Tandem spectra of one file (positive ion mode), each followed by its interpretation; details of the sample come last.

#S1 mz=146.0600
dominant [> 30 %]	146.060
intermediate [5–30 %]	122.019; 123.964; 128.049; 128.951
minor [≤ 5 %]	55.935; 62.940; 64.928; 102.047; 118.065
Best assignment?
Ion formula C9H8NO+; adduct and structure open. Eluted at 144 s.

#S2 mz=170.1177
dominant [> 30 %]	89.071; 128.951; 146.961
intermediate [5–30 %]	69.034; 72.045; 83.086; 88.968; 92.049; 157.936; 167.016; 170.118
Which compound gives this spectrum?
Ion formula C9H16NO2+; adduct and structure open. Much of the strong signal is not assigned to this ion. Eluted at 153 s.

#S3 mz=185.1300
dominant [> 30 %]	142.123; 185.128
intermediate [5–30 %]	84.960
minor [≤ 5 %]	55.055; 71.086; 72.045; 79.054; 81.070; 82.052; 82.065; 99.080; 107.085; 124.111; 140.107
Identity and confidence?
Ion C9H17N2O2+, likely [M+H]+ of C9H16N2O2; structure open. (p = 0.86). Eluted at 154 s.
Peak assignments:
  55.055: C4H7+ loss of C5H10N2O2
  71.086: C5H11+ loss of C4H6N2O2
  72.045: C3H6NO+ loss of C6H11NO
  79.054: C6H7+ loss of C3H10N2O2
  81.070: C6H9+ loss of C3H8N2O2
  82.065: C5H8N+ loss of C4H9NO2
  99.080: C6H11O+ loss of C3H6N2O
  107.085: C8H11+ loss of CH6N2O2
  124.111: C8H14N+ loss of CH3NO2
  140.107: C8H14NO+ loss of CH3NO
  142.123: C8H16NO+ loss of HNCO
  185.128: C9H17N2O2+ precursor
Chance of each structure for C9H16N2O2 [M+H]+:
  Apronal, C=CCC(C(=O)NC(N)=O)C(C)C (0.23)
  other (0.77)

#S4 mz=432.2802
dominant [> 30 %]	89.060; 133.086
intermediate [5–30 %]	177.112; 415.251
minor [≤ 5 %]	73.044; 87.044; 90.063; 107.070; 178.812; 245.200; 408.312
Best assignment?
[M+NH4]+ of C18H38O10, probably Nonaethylene glycol, OCCOCCOCCOCCOCCOCCOCCOCCOCCO. Class: Organooxygen compounds. (p = 0.88). Eluted at 158 s.
Peak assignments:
  89.060: C4H9O2+
  133.086: C6H13O3+
  177.112: C8H17O4+
Chance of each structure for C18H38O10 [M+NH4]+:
  Nonaethylene glycol, OCCOCCOCCOCCOCCOCCOCCOCCOCCO (0.88)
  other (0.12)

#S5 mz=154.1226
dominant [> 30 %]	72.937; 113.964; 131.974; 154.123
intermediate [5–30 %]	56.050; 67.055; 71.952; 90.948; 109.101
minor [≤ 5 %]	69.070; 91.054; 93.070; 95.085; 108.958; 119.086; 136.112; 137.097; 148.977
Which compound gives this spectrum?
Ion formula C9H16NO+; adduct and structure open. Much of the strong signal is not assigned to this ion. Eluted at 159 s.

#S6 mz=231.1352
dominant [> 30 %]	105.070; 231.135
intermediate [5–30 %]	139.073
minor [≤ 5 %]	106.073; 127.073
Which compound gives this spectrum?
[M+H]+ of C11H14N6; best candidate, uncertain: 2-N-[(2-methylphenyl)methyl]-1,3,5-triazine-2,4,6-triamine, Cc1ccccc1CNc1nc(N)nc(N)n1. Class: Benzene and substituted derivatives. (p = 0.51). Eluted at 160 s.
Chance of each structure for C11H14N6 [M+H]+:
  2-N-[(2-methylphenyl)methyl]-1,3,5-triazine-2,4,6-triamine, Cc1ccccc1CNc1nc(N)nc(N)n1 (0.51)
  2-N-[(4-methylphenyl)methyl]-1,3,5-triazine-2,4,6-triamine, Cc1ccc(CNc2nc(N)nc(N)n2)cc1 (0.04)
  other (0.45)

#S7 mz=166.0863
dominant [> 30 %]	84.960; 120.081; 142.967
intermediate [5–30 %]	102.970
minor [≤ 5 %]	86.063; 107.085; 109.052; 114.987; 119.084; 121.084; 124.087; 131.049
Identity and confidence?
[M+H]+ of C9H11NO2; best candidate, uncertain: Phenylalanine, NC(Cc1ccccc1)C(=O)O. Class: Carboxylic acids and derivatives. (p = 0.66). Eluted at 163 s.
Peak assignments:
  120.081: C8H10N+ loss of CH2O2
Chance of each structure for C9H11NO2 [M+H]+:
  Phenylalanine, NC(Cc1ccccc1)C(=O)O (0.66)
  other (0.34)

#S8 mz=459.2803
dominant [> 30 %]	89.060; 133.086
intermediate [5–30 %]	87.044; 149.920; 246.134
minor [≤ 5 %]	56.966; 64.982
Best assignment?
[M+H]+ of C20H42O11, probably decaethylene glycol, OCCOCCOCCOCCOCCOCCOCCOCCOCCOCCO. (p = 0.89). Eluted at 165 s.
Peak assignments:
  87.044: C4H7O2+
  89.060: C4H9O2+
  133.086: C6H13O3+
Chance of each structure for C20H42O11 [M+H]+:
  decaethylene glycol, OCCOCCOCCOCCOCCOCCOCCOCCOCCOCCO (0.89)
  other (0.11)

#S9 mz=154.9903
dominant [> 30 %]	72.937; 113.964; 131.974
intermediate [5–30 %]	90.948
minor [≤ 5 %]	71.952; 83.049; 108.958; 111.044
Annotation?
Reads as inorganic or metal-containing ion. (p = 0.80). Eluted at 166 s.

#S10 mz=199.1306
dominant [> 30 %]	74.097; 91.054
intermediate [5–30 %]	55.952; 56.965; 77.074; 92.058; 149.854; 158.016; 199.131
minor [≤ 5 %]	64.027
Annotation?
Ion formula C14H16N+; adduct and structure open. The selected precursor is its M+1 isotope peak. (p = 0.96). Eluted at 166 s.

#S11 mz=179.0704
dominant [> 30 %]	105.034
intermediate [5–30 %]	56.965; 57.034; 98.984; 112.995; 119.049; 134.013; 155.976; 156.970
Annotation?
Ion C10H11O3+, likely [M+H]+ of C10H10O3; structure open. (p = 0.78). Eluted at 167 s.
Peak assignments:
  57.034: C3H5O+ loss of C7H6O2
  105.034: C7H5O+ loss of C3H6O2
  119.049: C8H7O+ loss of C2H4O2
Chance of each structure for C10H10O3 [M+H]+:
  O=C(OCC=CO)c1ccccc1 (in silico) (0.10)
  oxiran-2-ylmethyl benzoate, O=C(OCC1CO1)c1ccccc1 (0.06)
  other (0.84)

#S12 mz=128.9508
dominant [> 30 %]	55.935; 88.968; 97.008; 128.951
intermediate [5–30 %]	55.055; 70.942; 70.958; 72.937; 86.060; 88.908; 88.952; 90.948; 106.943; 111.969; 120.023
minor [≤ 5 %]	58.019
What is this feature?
Reads as inorganic or metal-containing ion. (p = 0.80). Eluted at 168 s.

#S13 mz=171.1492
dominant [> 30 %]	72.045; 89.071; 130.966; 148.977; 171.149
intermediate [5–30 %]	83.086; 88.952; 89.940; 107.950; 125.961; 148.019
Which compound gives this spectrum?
[M+H]+ of C9H18N2O; best candidate, uncertain: 3-Cyclohexyl-1,1-dimethylurea, CN(C)C(=O)NC1CCCCC1. (p = 0.60). Eluted at 169 s.
Peak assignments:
  72.045: C3H6NO+ loss of C6H13N
  83.086: C6H11+ loss of C3H8N2O
  89.071: C3H9N2O+ loss of C6H10
  171.149: C9H19N2O+ precursor
Chance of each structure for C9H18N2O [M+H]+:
  3-Cyclohexyl-1,1-dimethylurea, CN(C)C(=O)NC1CCCCC1 (0.60)
  other (0.40)

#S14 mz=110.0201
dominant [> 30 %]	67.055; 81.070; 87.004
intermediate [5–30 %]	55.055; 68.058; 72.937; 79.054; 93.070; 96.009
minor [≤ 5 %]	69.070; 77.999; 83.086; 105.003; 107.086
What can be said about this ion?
Likely magnesium adduct ion: MgC2H4N3O+. This scan alone may not settle the call. (p = 0.90). Eluted at 173 s.

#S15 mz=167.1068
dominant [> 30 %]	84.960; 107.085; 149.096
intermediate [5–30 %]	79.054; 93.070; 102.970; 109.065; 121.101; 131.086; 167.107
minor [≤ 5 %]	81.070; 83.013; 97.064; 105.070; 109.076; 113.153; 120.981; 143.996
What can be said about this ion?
Ion formula C10H15O2+; adduct and structure open. (p = 1.00). Eluted at 174 s.
Peak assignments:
  79.054: C6H7+ loss of C4H8O2
  93.070: C7H9+ loss of C3H6O2
  107.085: C8H11+ loss of C2H4O2
  109.065: C7H9O+ loss of C3H6O
  121.101: C9H13+ loss of CH2O2
  131.086: C10H11+ loss of 2 H2O
  149.096: C10H13O+ loss of H2O
  167.107: C10H15O2+ precursor

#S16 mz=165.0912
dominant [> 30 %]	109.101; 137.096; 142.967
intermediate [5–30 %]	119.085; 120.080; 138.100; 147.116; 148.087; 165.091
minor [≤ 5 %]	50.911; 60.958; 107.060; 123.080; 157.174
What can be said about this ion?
[M+H]+ of C10H12O2; best candidate, uncertain: Duroquinone, CC1=C(C)C(=O)C(C)=C(C)C1=O. (p = 0.54). Eluted at 177 s.
Peak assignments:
  109.101: C8H13+ loss of C2O2
  119.085: C9H11+ loss of CH2O2
  123.080: C8H11O+ loss of C2H2O
  137.096: C9H13O+ loss of CO
  165.091: C10H13O2+ precursor
Chance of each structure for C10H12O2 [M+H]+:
  Duroquinone, CC1=C(C)C(=O)C(C)=C(C)C1=O (0.54)
  other (0.46)

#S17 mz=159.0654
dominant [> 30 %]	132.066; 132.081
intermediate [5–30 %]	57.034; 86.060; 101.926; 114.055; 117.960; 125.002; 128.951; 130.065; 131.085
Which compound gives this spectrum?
Best ion formula, uncertain: C7H11O4+. The call may need more than this one scan. Eluted at 177 s.

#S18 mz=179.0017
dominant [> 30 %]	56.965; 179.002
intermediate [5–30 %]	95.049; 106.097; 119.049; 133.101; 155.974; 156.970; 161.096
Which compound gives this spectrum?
Likely calcium adduct ion: CaC7H7O3+. (p = 0.52). Eluted at 178 s.

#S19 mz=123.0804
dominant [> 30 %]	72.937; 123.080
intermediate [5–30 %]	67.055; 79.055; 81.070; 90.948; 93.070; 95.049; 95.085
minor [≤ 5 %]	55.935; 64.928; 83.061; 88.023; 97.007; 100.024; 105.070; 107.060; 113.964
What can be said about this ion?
Ion formula C8H11O+; adduct and structure open. (p = 1.00). Eluted at 181 s.
Peak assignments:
  67.055: C5H7+ loss of C3H4O
  79.055: C6H7+ loss of C2H4O
  81.070: C6H9+ loss of C2H2O
  93.070: C7H9+ loss of CH2O
  95.049: C6H7O+ loss of C2H4
  95.085: C7H11+ loss of CO
  105.070: C8H9+ loss of H2O
  123.080: C8H11O+ precursor

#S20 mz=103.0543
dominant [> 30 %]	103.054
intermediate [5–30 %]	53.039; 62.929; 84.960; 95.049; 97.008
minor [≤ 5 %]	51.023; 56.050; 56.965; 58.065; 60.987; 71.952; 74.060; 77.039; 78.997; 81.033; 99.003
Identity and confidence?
Best ion formula, uncertain: C8H7+. May be an in-source fragment. Eluted at 184 s.

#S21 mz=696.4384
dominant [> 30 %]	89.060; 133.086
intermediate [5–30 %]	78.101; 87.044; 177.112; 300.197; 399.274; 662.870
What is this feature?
[M+NH4]+ of C30H62O16, probably HO-PEG15-OH, OCCOCCOCCOCCOCCOCCOCCOCCOCCOCCOCCOCCOCCOCCOCCO. Class: Organooxygen compounds. (p = 0.88). Eluted at 191 s.
Peak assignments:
  87.044: C4H7O2+
  89.060: C4H9O2+
  133.086: C6H13O3+
  177.112: C8H17O4+
  300.197: C19H26NO2+
Chance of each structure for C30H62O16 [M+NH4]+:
  HO-PEG15-OH, OCCOCCOCCOCCOCCOCCOCCOCCOCCOCCOCCOCCOCCOCCOCCO (0.88)
  other (0.12)

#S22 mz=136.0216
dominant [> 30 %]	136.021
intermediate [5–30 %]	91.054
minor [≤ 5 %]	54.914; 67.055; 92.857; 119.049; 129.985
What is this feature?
Best ion formula, uncertain: C7H6NS+. Eluted at 192 s.

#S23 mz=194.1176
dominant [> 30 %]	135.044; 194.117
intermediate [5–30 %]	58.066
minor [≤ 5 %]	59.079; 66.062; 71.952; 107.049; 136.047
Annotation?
[M]+ of C11H16NO2; best candidate, uncertain: (4-carboxyphenyl)methyl-trimethylazanium, C[N+](C)(C)Cc1ccc(C(=O)O)cc1. (p = 0.58). Eluted at 192 s.
Peak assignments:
  58.066: C3H8N+ loss of C8H8O2
  135.044: C8H7O2+ loss of C3H9N
  194.117: C11H16NO2+ precursor
Chance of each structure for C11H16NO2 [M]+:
  (4-carboxyphenyl)methyl-trimethylazanium, C[N+](C)(C)Cc1ccc(C(=O)O)cc1 (0.58)
  (3-carboxyphenyl)methyl-trimethylazanium, C[N+](C)(C)Cc1cccc(C(=O)O)c1 (0.06)
  other (0.36)

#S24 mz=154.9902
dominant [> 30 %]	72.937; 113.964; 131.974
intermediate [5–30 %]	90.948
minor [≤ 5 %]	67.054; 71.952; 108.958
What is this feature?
Reads as inorganic or metal-containing ion. (p = 0.80). Eluted at 196 s.

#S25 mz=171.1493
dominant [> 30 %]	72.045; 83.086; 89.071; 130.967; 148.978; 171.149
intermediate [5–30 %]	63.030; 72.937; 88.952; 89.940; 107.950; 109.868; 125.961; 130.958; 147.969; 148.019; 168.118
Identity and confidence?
Best ion formula, uncertain: C9H19N2O+. (p = 0.86). Eluted at 200 s.
Peak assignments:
  72.045: C3H6NO+ loss of C6H13N
  83.086: C6H11+ loss of C3H8N2O
  89.071: C3H9N2O+ loss of C6H10
  171.149: C9H19N2O+ precursor

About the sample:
Species: Mus musculus
Acquired on: Q Exactive
Sample metadata: setting: normal light:dark cycle; latitude and longitude as deposited: 40.10 N, 107.25 W; material: blood plasma; strain: C57BL/6N; method: C18 reverse phase, positive mode, Q Exactive; social defeat: no (home cage control); time: day 64; treatment: heat-killed Mycobacterium vaccae immunization
Data set: ONR Primary - plasma
